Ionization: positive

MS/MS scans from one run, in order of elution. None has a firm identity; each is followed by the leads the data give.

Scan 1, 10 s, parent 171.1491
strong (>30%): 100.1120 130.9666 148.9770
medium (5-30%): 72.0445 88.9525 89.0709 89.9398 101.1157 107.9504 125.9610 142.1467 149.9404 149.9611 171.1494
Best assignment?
Likely formula C9H18N2O ([M+H]+, ion C9H19N2O+). Some main peaks are unassigned, so the spectrum may be mixed.

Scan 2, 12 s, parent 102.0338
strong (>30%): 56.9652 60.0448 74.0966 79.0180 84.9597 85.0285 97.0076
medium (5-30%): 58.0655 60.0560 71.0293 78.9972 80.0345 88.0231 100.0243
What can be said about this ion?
No formula scored well. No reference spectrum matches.

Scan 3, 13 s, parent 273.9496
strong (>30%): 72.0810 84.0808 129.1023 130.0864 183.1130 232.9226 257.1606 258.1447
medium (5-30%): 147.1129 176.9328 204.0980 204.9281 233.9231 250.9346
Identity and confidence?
Reads as inorganic or metal-containing ion. A better scan would help confirm this. (p = 0.78)

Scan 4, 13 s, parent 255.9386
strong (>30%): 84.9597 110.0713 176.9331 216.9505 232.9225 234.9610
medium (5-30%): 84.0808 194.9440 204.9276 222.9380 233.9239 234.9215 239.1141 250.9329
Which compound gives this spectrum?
Reads as inorganic or metal-containing ion. (p = 0.80)

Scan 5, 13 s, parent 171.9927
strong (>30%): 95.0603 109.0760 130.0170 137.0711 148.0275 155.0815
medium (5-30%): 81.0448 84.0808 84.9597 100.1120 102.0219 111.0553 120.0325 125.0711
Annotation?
Reads as inorganic or metal-containing ion. A better scan would help confirm this. (p = 0.78)

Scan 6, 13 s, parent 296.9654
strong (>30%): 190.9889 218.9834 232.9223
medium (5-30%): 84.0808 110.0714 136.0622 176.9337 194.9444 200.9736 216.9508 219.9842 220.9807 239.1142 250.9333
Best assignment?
Reads as inorganic or metal-containing ion. (p = 0.80)

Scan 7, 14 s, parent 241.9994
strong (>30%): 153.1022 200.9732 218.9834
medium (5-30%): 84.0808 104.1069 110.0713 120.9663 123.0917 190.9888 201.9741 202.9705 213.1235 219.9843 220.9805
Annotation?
Reads as inorganic or metal-containing ion. A better scan would help confirm this. (p = 0.78)

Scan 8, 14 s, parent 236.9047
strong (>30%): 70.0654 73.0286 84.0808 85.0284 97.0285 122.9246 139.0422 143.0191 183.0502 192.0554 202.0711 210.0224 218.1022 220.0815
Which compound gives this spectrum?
No formula scored well. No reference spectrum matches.

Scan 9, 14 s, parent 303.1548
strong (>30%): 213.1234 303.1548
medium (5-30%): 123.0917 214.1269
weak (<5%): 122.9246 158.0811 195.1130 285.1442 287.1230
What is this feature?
[M+H]+ of C13H22N2O6; best candidate, uncertain: Mycosporine glutaminol, COC1=C(NC(CO)CCC(N)=O)CC(O)(CO)CC1=O. Likely class: Carboxylic acids and derivatives. A better scan would help confirm this. (p = 0.58).
Peak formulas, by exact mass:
m/z 123.0917 C7H11N2+ (loss of C6H12O6)
m/z 213.1234 C10H17N2O3+ (loss of C3H6O3)
m/z 303.1548 C13H23N2O6+ precursor
Ranked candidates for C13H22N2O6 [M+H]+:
Mycosporine glutaminol, COC1=C(NC(CO)CCC(N)=O)CC(O)(CO)CC1=O 58%
Mycosporine-ornithine, COC1=C(NCCCC(N)C(=O)O)CC(O)(CO)CC1=O 6%
other 36%

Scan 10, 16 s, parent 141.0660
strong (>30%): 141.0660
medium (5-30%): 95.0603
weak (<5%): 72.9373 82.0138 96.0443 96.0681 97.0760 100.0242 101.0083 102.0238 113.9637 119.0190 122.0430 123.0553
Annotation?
Likely formula C6H8N2O2 ([M+H]+, ion C6H9N2O2+). (p = 0.75).
Peak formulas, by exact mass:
m/z 95.0603 C5H7N2+ (loss of CH2O2)
m/z 96.0443 C5H6NO+ (loss of CH3NO)
m/z 97.0760 C5H9N2+ (loss of CO2)
m/z 123.0553 C6H7N2O+ (loss of H2O)
m/z 141.0660 C6H9N2O2+ precursor

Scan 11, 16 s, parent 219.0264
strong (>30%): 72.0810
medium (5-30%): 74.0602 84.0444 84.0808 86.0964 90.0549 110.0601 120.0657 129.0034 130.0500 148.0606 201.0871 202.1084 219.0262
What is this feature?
Small ions: 130.0500 C5H8NO3+, 90.0549 C3H8NO2+, 84.0444 C4H6NO+, 74.0602 C3H8NO+. Possible markers: 84.0444 (glutamate or glutamine fragment). No formula scored well. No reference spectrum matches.

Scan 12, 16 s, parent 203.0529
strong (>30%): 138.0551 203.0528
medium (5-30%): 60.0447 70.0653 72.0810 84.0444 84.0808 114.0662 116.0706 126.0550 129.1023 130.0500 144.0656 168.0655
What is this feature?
Small ions: 138.0551 C7H8NO2+, 130.0500 C5H8NO3+, 126.0550 C6H8NO2+, 84.0444 C4H6NO+, 60.0447 C2H6NO+. Possible markers: 84.0444 (glutamate or glutamine fragment). No formula scored well. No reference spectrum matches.

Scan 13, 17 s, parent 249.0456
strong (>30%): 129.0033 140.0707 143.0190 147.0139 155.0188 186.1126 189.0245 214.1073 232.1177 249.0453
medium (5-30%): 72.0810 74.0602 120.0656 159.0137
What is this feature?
Neutral losses: C2H4O2 to 189.0245. No formula scored well. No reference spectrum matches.

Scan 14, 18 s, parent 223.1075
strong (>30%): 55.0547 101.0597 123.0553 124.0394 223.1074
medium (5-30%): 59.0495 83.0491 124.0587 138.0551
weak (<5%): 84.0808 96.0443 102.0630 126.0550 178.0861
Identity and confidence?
[M]+ of C11H15N2O3; best candidate, uncertain: 5-(3-carbamoylpyridin-1-ium-1-yl)pentanoic acid, NC(=O)c1ccc[n+](CCCCC(=O)O)c1. (p = 0.53).
Peak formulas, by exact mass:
m/z 55.0547 C4H7+ (loss of C7H8N2O3)
m/z 59.0495 C3H7O+ (loss of C8H8N2O2)
m/z 83.0491 C5H7O+ (loss of C6H8N2O2)
m/z 101.0597 C5H9O2+ (loss of C6H6N2O)
m/z 123.0553 C6H7N2O+ (loss of C5H8O2)
m/z 124.0394 C6H6NO2+ (loss of C5H9NO)
m/z 138.0551 C7H8NO2+ (loss of C4H7NO)
m/z 223.1074 C11H15N2O3+ precursor
Ranked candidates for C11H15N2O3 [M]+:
5-(3-carbamoylpyridin-1-ium-1-yl)pentanoic acid, NC(=O)c1ccc[n+](CCCCC(=O)O)c1 53%
5-(4-carbamoylpyridin-1-ium-1-yl)pentanoic acid, NC(=O)c1cc[n+](CCCCC(=O)O)cc1 12%
other 35%

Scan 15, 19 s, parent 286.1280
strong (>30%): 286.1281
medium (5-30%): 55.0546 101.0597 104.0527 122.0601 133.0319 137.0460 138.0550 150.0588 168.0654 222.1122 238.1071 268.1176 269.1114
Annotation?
Best ion formula, uncertain: C13H20NO6+. This ion alone may not settle the call. (p = 0.65).
Peak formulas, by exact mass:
m/z 55.0546 C4H7+
m/z 101.0597 C5H9O2+ (loss of C8H11NO4)
m/z 122.0601 C7H8NO+ (loss of C6H12O5)
m/z 138.0550 C7H8NO2+ (loss of C6H12O4)
m/z 168.0654 C8H10NO3+ (loss of C5H10O3)
m/z 222.1122 C12H16NO3+ (loss of CH2O2 + H2O)
m/z 238.1071 C12H16NO4+ (loss of CH4O2)
m/z 268.1176 C13H18NO5+ (loss of H2O)
m/z 286.1281 C13H20NO6+ precursor

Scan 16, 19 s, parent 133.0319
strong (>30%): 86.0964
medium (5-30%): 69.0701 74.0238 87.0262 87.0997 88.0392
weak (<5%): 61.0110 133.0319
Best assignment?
Small ions: 69.0701 C5H9+. No formula scored well. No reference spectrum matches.

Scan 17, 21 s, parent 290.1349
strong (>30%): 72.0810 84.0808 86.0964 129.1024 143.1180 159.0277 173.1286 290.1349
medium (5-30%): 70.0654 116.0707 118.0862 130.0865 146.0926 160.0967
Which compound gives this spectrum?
Likely formula C11H19N3O6 ([M+H]+, ion C11H20N3O6+). (p = 0.80).
Peak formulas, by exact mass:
m/z 70.0654 C4H8N+
m/z 72.0810 C4H10N+
m/z 84.0808 C5H10N+
m/z 86.0964 C5H12N+
m/z 116.0707 C5H10NO2+ (loss of C6H10N2O4)
m/z 118.0862 C5H12NO2+ (loss of C6H8N2O4)
m/z 129.1024 C6H13N2O+ (loss of C5H7NO5)
m/z 130.0865 C6H12NO2+ (loss of C5H8N2O4)
m/z 143.1180 C7H15N2O+ (loss of C4H5NO5)
m/z 146.0926 C5H12N3O2+ (loss of C6H8O4)
m/z 159.0277 C4H5N3O4+•
m/z 160.0967 C7H14NO3+ (loss of C4H6N2O3)
m/z 173.1286 C8H17N2O2+ (loss of C3H3NO4)
m/z 290.1349 C11H20N3O6+ precursor

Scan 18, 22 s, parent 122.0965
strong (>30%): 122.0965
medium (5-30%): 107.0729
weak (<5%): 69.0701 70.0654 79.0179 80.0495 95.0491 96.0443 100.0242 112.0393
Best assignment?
Likely formula C8H11N ([M+H]+, ion C8H12N+). (p = 0.76).
Peak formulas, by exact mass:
m/z 69.0701 C5H9+ (loss of C3H3N)
m/z 70.0654 C4H8N+ (loss of C4H4)
m/z 80.0495 C5H6N+ (loss of C3H6)
m/z 107.0729 C7H9N+•
m/z 122.0965 C8H12N+ precursor

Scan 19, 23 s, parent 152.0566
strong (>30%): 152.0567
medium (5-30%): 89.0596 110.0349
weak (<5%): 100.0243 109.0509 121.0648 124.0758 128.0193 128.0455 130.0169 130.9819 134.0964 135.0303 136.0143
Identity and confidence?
Ion formula C5H6N5O+; adduct and structure open.

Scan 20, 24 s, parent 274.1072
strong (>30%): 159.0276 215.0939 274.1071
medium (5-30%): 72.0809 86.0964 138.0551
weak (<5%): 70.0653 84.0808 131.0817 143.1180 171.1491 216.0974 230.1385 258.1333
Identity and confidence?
Small ions: 143.1180 C7H15N2O+, 138.0551 C7H8NO2+, 131.0817 C5H11N2O2+, 86.0964 C5H12N+, 84.0808 C5H10N+, 72.0809 C4H10N+, 70.0653 C4H8N+. No formula scored well. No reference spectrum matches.

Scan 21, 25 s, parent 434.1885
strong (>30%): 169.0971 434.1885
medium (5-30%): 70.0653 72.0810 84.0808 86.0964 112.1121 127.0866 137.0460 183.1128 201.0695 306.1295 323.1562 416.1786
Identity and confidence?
Likely formula C17H31N5O4S2 ([M+H]+, ion C17H32N5O4S2+). Likely class: Carboxylic acids and derivatives. (p = 0.84).
Peak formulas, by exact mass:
m/z 70.0653 C4H8N+
m/z 72.0810 C4H10N+
m/z 84.0808 C5H10N+
m/z 86.0964 C5H12N+
m/z 112.1121 C7H14N+
m/z 127.0866 C6H11N2O+
m/z 169.0971 C8H13N2O2+
m/z 183.1128 C9H15N2O2+
m/z 323.1562 C12H27N4O2S2+ (loss of C5H5NO2)
m/z 416.1786 C17H30N5O3S2+ (loss of H2O)
m/z 434.1885 C17H32N5O4S2+ precursor

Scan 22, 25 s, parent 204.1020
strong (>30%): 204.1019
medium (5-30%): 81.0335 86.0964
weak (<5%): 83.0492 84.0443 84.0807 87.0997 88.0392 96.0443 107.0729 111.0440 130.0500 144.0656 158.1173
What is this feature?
Best ion formula, uncertain: C12H14NO2+.

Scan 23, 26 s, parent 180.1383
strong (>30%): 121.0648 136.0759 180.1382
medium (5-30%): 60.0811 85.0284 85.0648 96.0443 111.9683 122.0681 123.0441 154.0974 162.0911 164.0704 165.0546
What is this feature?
Likely Candicine, C[N+](C)(C)CCc1ccc(O)cc1 (C11H18NO, [M]+). Likely class: Benzene and substituted derivatives. (p = 0.77).
Peak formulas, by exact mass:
m/z 60.0811 C3H10N+ protonated trimethylamine
m/z 85.0648 C5H9O+ (loss of C6H9N)
m/z 96.0443 C5H6NO+ (loss of C6H12)
m/z 121.0648 C8H9O+ from *CCc1ccc(O)cc1
m/z 136.0759 C8H10NO+ (loss of C3H8)
m/z 180.1382 C11H18NO+ precursor
Ranked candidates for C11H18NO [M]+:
Candicine, C[N+](C)(C)CCc1ccc(O)cc1 77%
other 23%

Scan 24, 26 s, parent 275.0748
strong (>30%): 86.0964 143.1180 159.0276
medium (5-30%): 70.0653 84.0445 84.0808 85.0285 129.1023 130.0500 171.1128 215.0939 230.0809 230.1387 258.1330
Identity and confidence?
Likely Deoxyinosine, O=c1[nH]cnc2c1ncn2C1CC(O)C(CO)O1 (C10H12N4O4, [M+Na]+).

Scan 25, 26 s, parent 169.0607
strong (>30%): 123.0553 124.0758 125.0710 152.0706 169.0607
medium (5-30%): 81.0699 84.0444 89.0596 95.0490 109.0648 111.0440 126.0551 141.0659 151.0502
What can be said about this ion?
Likely formula C7H8N2O3 ([M+H]+, ion C7H9N2O3+). (p = 0.82).
Peak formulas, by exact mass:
m/z 81.0699 C6H9+ (loss of CN2O3)
m/z 84.0444 C4H6NO+ (loss of C3H3NO2)
m/z 95.0490 C6H7O+ (loss of CH2N2O2)
m/z 111.0440 C6H7O2+ (loss of CH2N2O)
m/z 123.0553 C6H7N2O+ (loss of CH2O2)
m/z 125.0710 C6H9N2O+ (loss of CO2)
m/z 126.0551 C6H8NO2+ (loss of HNCO)
m/z 141.0659 C6H9N2O2+ (loss of CO)
m/z 151.0502 C7H7N2O2+ (loss of H2O)
m/z 169.0607 C7H9N2O3+ precursor

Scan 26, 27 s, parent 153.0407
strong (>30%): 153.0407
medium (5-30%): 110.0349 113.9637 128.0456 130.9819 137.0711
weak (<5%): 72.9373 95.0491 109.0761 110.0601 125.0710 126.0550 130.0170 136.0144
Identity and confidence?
Likely formula C5H4N4O2 ([M+H]+, ion C5H5N4O2+).

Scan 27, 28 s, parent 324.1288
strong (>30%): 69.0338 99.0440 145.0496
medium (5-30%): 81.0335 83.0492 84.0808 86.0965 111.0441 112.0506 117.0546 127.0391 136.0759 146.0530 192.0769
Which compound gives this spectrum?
Best ion formula, uncertain: C12H22NO9+. (p = 0.58).
Peak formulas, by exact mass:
m/z 69.0338 C4H5O+
m/z 81.0335 C5H5O+
m/z 83.0492 C5H7O+
m/z 99.0440 C5H7O2+
m/z 111.0441 C6H7O2+
m/z 117.0546 C5H9O3+
m/z 127.0391 C6H7O3+ (loss of C6H15NO6)
m/z 145.0496 C6H9O4+ (loss of C6H13NO5)

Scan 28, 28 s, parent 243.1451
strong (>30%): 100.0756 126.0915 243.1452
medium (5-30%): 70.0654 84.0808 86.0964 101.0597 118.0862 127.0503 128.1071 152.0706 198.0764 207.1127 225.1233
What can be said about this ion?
Likely formula C10H18N4O3 ([M+H]+, ion C10H19N4O3+). A better scan would help confirm this. (p = 0.73).
Peak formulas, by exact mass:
m/z 70.0654 C4H8N+ (loss of C6H11N3O3)
m/z 84.0808 C5H10N+ (loss of C5H9N3O3)
m/z 86.0964 C5H12N+ (loss of C5H7N3O3)
m/z 100.0756 C5H10NO+ (loss of C5H9N3O2)
m/z 101.0597 C5H9O2+ (loss of C5H10N4O)
m/z 118.0862 C5H12NO2+ (loss of C5H7N3O)
m/z 126.0915 C7H12NO+ (loss of C3H7N3O2)
m/z 127.0503 C5H7N2O2+ (loss of C5H12N2O)
m/z 128.1071 C7H14NO+ (loss of C3H5N3O2)
m/z 152.0706 C8H10NO2+ (loss of C2H9N3O)
m/z 243.1452 C10H19N4O3+ precursor

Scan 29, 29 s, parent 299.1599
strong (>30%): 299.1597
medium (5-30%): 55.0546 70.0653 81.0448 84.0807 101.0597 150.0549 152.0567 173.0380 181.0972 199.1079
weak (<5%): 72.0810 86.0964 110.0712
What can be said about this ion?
Best ion formula, uncertain: C14H23N2O5+. This ion alone may not settle the call. (p = 0.75).
Peak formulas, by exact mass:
m/z 55.0546 C4H7+
m/z 70.0653 C4H8N+
m/z 72.0810 C4H10N+
m/z 81.0448 C4H5N2+
m/z 84.0807 C5H10N+
m/z 86.0964 C5H12N+
m/z 101.0597 C5H9O2+ (loss of C9H14N2O3)
m/z 150.0549 C8H8NO2+ (loss of C6H15NO3)
m/z 181.0972 C9H13N2O2+ (loss of C5H10O3)
m/z 199.1079 C9H15N2O3+ (loss of C5H8O2)
m/z 299.1597 C14H23N2O5+ precursor
